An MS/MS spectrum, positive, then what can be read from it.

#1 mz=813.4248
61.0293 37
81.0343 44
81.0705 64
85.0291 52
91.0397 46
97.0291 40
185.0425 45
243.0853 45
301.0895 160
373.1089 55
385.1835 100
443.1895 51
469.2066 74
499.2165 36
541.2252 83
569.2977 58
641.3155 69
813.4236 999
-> Ion C39H66NaO16+, likely [M+Na]+ of C39H66O16; structure open. Energy setting: 27.5.

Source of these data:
Species named by the depositors: Bergenia purpurascens
Instrument: Q Exactive
Study: Reference metabolome of Bergenia purpurascens, several tissues, redundant spectra removed
